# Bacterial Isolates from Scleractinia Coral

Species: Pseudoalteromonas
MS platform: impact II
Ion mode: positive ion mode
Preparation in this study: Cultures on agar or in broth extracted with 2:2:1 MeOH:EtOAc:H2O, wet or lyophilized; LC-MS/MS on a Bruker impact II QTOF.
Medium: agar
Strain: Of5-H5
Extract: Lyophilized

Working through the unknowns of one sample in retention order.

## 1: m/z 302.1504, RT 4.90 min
{70.065, 100} (C4H8N+)
{302.150, 68} (C16H20N3O3+ precursor)
{188.071, 20} (C11H10NO2+)
{205.097, 12} (C11H13N2O2+)
{146.060, 7} (C9H8NO+)
Annotation?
[M+H]+ of C16H19N3O3; probably prolyltryptophan, O=C(O)C(Cc1c[nH]c2ccccc12)NC(=O)C1CCCN1 or a near isomer. Confidence 0.73.
Ranked candidates for C16H19N3O3 [M+H]+: prolyltryptophan, O=C(O)C(Cc1c[nH]c2ccccc12)NC(=O)C1CCCN1, p=0.73; something else, p=0.27

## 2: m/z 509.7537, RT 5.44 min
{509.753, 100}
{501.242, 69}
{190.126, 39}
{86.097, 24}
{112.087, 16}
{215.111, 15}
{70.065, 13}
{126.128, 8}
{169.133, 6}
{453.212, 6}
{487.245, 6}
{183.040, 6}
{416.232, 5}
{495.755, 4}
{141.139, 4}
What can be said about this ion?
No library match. No formula scored well. Small ions: 141.139 C8H17N2+, 126.128 C8H16N+, 86.097 C5H12N+, 70.065 C4H8N+.

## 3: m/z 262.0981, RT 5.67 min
{262.098, 100} (C16H12N3O+ precursor)
{217.076, 38} (C15H9N2+)
{219.092, 12} (C15H11N2+)
{235.087, 4} (C15H11N2O+)
Best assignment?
[M+H]+ of C16H11N3O; best candidate, uncertain: 10H-indolo[3,2-b]quinoline-11-carboxamide, NC(=O)c1c2ccccc2nc2c1[nH]c1ccccc12. Confidence 0.64.
Ranked candidates for C16H11N3O [M+H]+: 10H-indolo[3,2-b]quinoline-11-carboxamide, NC(=O)c1c2ccccc2nc2c1[nH]c1ccccc12, p=0.64; something else, p=0.36
